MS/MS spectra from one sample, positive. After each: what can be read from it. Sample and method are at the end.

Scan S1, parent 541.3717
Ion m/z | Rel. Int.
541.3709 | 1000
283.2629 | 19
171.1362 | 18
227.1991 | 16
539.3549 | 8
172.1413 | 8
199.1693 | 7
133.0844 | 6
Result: Tentatively CCCCCCCCCCCCCCCCCC(=O)OCCOCCOCCOCCOCC(=O)O or a related isomer (C28H54O8, [M+Na]+). This scan alone may not settle the call. Estimated probability 0.68. Eluted at 7.0 min.
Structure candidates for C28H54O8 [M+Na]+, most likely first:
  CCCCCCCCCCCCCCCCCC(=O)OCCOCCOCCOCCOCC(=O)O 0.68
  something else 0.32
Peak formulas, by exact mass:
  171.1362 C10H19O2+
  199.1693 C12H23O2+
  227.1991 C14H27O2+
  283.2629 C18H35O2+
  541.3709 C28H54NaO8+ (precursor)

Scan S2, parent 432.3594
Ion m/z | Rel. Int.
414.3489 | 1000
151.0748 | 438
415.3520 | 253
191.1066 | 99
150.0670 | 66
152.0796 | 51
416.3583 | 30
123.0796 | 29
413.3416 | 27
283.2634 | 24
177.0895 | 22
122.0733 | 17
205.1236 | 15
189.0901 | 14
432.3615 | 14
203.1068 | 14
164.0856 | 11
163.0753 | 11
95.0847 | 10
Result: Candidate ion formulas, none certain: C24H51NO3P+, score 0.24. Eluted at 7.1 min.

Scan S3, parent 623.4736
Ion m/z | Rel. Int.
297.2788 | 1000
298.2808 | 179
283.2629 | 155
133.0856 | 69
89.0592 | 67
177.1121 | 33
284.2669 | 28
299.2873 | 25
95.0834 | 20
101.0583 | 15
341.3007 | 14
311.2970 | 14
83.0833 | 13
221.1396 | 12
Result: Small ions: 133.0856 C6H13O3+, 89.0592 C4H9O2+. Eluted at 7.1 min.

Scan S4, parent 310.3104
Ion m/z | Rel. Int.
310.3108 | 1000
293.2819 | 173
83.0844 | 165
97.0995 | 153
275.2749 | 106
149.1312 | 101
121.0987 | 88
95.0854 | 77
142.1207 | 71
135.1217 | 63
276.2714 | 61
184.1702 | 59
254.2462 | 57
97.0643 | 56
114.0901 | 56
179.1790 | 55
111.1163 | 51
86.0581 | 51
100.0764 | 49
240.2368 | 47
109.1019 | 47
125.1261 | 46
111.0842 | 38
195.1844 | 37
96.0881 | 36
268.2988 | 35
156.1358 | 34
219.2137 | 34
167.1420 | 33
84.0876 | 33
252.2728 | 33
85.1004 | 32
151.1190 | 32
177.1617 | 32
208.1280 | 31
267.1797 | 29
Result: Likely the lipid FA 20:1 amide (C20H39NO, [M+H]+). Eluted at 7.1 min.

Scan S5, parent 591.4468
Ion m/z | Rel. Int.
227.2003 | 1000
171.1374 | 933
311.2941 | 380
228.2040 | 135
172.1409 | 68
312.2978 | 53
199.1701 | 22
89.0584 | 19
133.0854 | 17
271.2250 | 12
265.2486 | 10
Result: Likely CCCCCCCCCCCC(=O)OCCOCCOCCOCCOCCOCCOC(=O)CCCCCCC or a close isomer (C32H62O9, [M+H]+). Estimated probability 0.72. Eluted at 7.6 min.
Structure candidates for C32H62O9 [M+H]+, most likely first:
  CCCCCCCCCCCC(=O)OCCOCCOCCOCCOCCOCCOC(=O)CCCCCCC 0.72
  CCCCCCCCCCCC(=O)OCCOCCOCCOCCOCCOCCOC(=O)C(CC)CCCC 0.03
  something else 0.25
Peak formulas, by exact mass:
  171.1374 C10H19O2+
  227.2003 C14H27O2+
  311.2941 C20H39O2+

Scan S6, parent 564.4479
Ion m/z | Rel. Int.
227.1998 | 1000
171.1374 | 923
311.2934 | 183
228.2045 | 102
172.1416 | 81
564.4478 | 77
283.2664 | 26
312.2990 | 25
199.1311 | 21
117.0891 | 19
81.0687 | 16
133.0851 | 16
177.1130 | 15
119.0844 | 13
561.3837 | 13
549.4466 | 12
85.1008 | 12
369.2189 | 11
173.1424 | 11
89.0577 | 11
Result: Tentatively CCCCCCCCCCCC(=O)OCCOCCOCCOCCOCCOC(=O)CCCCCCC or a related isomer (C30H58O8, [M+NH4]+). Class: Glycerolipids. Estimated probability 0.55. Eluted at 7.6 min.
Structure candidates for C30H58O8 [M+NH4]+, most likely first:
  CCCCCCCCCCCC(=O)OCCOCCOCCOCCOCCOC(=O)CCCCCCC 0.55
  CCCCCCCCCCCC(=O)OCCOCCOCCOCCOCCOC(=O)C(CC)CCCC 0.07
  something else 0.38
Peak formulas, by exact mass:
  171.1374 C10H19O2+
  227.1998 C14H27O2+
  311.2934 C20H39O2+
  564.4478 C30H62NO8+ (precursor)

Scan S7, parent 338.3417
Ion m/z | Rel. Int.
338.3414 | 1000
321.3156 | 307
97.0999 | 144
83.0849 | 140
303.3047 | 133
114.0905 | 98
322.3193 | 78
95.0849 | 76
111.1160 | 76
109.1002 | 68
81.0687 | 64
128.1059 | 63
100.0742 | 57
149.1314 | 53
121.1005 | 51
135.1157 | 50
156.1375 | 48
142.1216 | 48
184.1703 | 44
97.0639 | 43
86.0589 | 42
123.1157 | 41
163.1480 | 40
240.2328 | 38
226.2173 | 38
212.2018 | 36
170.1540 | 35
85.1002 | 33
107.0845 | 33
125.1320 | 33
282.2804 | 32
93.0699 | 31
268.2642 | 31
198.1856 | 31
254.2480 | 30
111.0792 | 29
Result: Tentatively the lipid FA 22:1 amide (C22H43NO, [M+H]+). Estimated probability 0.50. Eluted at 7.8 min.
Peak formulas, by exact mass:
  81.0687 C6H9+
  83.0849 C6H11+
  85.1002 C6H13+
  86.0589 C4H8NO+
  93.0699 C7H9+
  95.0849 C7H11+
  97.0639 C6H9O+
  97.0999 C7H13+
  107.0845 C8H11+
  109.1002 C8H13+
  111.0792 C7H11O+
  111.1160 C8H15+
  114.0905 C6H12NO+
  121.1005 C9H13+
  123.1157 C9H15+
  125.1320 C9H17+
  128.1059 C7H14NO+
  135.1157 C10H15+
  142.1216 C8H16NO+
  149.1314 C11H17+
  156.1375 C9H18NO+
  163.1480 C12H19+
  170.1540 C10H20NO+
  303.3047 C22H39+
  338.3414 C22H44NO+ (precursor)

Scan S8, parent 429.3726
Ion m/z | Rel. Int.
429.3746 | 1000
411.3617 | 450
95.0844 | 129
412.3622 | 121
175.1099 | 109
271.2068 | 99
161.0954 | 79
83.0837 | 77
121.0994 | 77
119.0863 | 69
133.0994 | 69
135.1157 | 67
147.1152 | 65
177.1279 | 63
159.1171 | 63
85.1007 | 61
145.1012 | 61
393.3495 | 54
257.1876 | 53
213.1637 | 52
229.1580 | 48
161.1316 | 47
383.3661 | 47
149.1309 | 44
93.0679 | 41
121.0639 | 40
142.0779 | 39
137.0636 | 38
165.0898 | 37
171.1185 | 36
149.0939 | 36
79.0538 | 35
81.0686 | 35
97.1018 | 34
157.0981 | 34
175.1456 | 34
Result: Candidate ion formulas, none certain: C29H49O2+, score 0.95. Assuming C29H49O2+: fragments: 411.3617 C29H47O+, 393.3495 C29H45+, 383.3661 C28H47+, 257.1876 C18H25O+, 229.1580 C16H21O+, 213.1637 C16H21+, 165.0898 C10H13O2+, 161.1316 C12H17+, 161.0954 C11H13O+, 149.1309 C11H17+, 147.1152 C11H15+, 145.1012 C11H13+, 135.1157 C10H15+, 121.0639 C8H9O+, 95.0844 C7H11+, 85.1007 C6H13+, 81.0686 C6H9+, 79.0538 C6H7+. Precursor loses H2O to 411.3617, 2 H2O to 393.3495, CH2O2 to 383.3661. Eluted at 7.9 min.

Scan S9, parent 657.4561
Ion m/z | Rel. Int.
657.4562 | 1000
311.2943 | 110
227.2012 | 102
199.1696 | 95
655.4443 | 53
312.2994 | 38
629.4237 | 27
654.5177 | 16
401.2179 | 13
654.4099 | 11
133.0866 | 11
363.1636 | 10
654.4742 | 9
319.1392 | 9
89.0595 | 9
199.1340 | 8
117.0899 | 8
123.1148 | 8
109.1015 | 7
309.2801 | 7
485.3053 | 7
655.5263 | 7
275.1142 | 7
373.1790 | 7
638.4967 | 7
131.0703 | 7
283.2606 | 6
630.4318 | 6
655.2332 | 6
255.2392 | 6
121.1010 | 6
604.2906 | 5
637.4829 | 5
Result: Precursor loses C2H4 to 629.4237. Small ions: 131.0703 C6H11O3+, 121.1010 C9H13+, 89.0595 C4H9O2+. Eluted at 8.0 min.

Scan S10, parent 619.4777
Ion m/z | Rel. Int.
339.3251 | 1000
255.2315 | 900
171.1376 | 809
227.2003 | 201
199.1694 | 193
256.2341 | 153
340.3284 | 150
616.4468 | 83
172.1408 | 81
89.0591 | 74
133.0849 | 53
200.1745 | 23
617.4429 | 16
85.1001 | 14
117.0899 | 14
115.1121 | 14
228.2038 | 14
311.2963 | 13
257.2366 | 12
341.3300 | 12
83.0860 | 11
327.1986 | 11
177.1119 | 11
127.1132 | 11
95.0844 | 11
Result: Best ion formula, uncertain: C34H67O9+. This ion alone may not settle the call. Estimated probability 0.72. Eluted at 8.1 min.
Peak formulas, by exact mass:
  171.1376 C10H19O2+
  227.2003 C14H27O2+
  255.2315 C16H31O2+
  339.3251 C22H43O2+

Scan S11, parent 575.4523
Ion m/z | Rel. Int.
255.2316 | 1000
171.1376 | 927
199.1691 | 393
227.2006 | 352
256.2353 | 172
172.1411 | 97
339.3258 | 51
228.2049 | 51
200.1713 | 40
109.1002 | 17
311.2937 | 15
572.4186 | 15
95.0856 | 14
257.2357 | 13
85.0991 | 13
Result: Best ion formula, uncertain: C32H63O8+. Estimated probability 0.64. Eluted at 8.2 min.
Structure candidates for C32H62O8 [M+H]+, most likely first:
  CCCCCCCCCCCCCC(=O)OCCOCCOCCOCCOCCOC(=O)CCCCCCC (in silico) 0.16
  something else 0.84
Peak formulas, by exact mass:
  171.1376 C10H19O2+
  199.1691 C12H23O2+
  255.2316 C16H31O2+
  339.3258 C22H43O2+

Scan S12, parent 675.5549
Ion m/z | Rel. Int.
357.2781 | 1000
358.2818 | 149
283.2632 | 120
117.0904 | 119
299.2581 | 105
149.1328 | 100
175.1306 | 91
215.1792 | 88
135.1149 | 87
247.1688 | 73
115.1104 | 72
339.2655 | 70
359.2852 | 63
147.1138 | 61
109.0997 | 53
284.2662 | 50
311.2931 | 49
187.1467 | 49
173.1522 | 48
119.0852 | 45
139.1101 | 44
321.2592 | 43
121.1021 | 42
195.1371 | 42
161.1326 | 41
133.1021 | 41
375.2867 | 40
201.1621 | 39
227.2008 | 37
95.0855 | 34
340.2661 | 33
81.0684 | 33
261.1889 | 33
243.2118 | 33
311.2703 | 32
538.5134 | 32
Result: C42H75O6+; most likely C42H74O6 as [M+H]+. No structure assigned. Class: Steroids and steroid derivatives. Estimated probability 0.85. Eluted at 8.4 min.
Structure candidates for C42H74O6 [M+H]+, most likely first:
  CCCCCCC(O)CCCCCCCCCCC(=O)OC1CCC2(C)C(CCC3C2CC(O)C2(C)C(C(C)CCC(=O)O)CCC32)C1 (in silico) 0.08
  CCCCCCC(O)CCCCCCCCCCC(=O)OC1CCC2(C)C(C1)CC(O)C1C2CCC2(C)C(C(C)CCC(=O)O)CCC12 (in silico) 0.06
  something else 0.86
Peak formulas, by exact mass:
  115.1104 C7H15O+
  117.0904 C6H13O2+
  119.0852 C9H11+
  149.1328 C11H17+
  161.1326 C12H17+
  173.1522 C10H21O2+
  187.1467 C14H19+
  195.1371 C12H19O2+
  215.1792 C16H23+
  247.1688 C16H23O2+
  283.2632 C18H35O2+
  299.2581 C18H35O3+
  311.2931 C20H39O2+
  339.2655 C24H35O+
  357.2781 C24H37O2+

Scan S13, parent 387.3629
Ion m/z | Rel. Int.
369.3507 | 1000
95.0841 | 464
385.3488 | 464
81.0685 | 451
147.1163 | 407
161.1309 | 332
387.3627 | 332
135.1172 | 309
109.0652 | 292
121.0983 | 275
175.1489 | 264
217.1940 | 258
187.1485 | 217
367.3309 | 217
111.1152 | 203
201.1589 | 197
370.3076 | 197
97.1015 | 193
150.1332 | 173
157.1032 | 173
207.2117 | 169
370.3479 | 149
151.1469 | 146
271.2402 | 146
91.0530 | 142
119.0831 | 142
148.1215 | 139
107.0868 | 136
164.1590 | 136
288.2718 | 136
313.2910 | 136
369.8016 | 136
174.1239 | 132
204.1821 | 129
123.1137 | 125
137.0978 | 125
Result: Ion formula C27H47O+; adduct and structure open. Eluted at 9.2 min.

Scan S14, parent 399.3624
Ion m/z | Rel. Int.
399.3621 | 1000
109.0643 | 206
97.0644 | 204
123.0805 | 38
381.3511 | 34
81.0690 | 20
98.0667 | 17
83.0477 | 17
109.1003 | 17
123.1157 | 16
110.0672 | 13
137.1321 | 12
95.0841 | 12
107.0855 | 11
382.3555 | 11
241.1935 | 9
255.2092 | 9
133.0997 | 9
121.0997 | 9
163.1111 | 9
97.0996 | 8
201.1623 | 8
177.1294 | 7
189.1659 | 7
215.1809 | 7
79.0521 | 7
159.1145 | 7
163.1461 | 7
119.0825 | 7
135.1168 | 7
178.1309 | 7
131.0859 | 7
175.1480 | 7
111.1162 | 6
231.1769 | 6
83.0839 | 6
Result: Tentatively campest-4-en-3-one, CC(C)C(C)CCC(C)C1CCC2C3CCC4=CC(=O)CCC4(C)C3CCC12C (C28H46O, [M+H]+). Class: Steroids and steroid derivatives. Estimated probability 0.69. Eluted at 9.2 min.
Structure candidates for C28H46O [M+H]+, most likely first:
  campest-4-en-3-one, CC(C)C(C)CCC(C)C1CCC2C3CCC4=CC(=O)CCC4(C)C3CCC12C 0.69
  CCC(C)CCCC(C)C1CCC2C3CCC4=CC(=O)CCC4(C)C3CCC12C 0.03
  something else 0.28
Peak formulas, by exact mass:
  81.0690 C6H9+
  95.0841 C7H11+
  97.0644 C6H9O+
  107.0855 C8H11+
  109.0643 C7H9O+
  109.1003 C8H13+
  121.0997 C9H13+
  123.0805 C8H11O+
  123.1157 C9H15+
  133.0997 C10H13+
  137.1321 C10H17+
  163.1111 C11H15O+
  241.1935 C18H25+
  255.2092 C19H27+
  381.3511 C28H45+
  399.3621 C28H47O+ (precursor)

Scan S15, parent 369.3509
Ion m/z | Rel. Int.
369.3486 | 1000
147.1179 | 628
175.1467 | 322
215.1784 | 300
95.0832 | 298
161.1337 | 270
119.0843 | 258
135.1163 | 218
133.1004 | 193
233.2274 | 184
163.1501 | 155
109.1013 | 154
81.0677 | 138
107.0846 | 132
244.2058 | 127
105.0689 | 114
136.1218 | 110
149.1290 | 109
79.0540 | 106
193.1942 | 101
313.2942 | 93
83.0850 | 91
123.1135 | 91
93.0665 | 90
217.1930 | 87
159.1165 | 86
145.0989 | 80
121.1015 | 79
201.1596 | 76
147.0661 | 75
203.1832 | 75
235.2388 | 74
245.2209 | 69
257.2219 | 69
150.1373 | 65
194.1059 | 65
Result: Ion formula C27H45+; adduct and structure open. This scan alone may not settle the call. Eluted at 9.2 min.

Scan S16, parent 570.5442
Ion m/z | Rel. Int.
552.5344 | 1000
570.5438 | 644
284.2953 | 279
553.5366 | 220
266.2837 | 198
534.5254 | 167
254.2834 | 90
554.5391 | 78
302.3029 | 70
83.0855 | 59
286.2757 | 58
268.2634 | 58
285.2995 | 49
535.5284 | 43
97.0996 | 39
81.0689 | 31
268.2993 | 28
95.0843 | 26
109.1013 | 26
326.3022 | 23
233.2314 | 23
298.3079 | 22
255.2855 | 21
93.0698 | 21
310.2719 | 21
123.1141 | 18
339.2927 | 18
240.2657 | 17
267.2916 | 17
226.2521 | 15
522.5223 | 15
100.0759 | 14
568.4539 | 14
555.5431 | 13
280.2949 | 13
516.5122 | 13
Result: Tentatively the lipid Cer 35:0;O3 (C35H71NO4, [M+H]+). Estimated probability 0.52. Eluted at 9.2 min.
Peak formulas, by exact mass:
  83.0855 C6H11+
  254.2834 C17H36N+
  266.2837 C18H36N+
  268.2634 C17H34NO+
  302.3029 C18H40NO2+
  552.5344 C35H70NO3+
  570.5438 C35H72NO4+ (precursor)

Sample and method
Organism: Homo sapiens
Mass spectrometer: maXis
Preparation in this study: Fecal swabs extracted in 90% ethanol with sonication, dried and resuspended; reverse-phase C18 UHPLC with water/acetonitrile and 0.1% formic acid, Bruker Impact HD qTOF, data-dependent MS/MS.
Material: feces (swab extract)
Extract: 90% ethanol
Data set: AMG 500 09202016
Tags: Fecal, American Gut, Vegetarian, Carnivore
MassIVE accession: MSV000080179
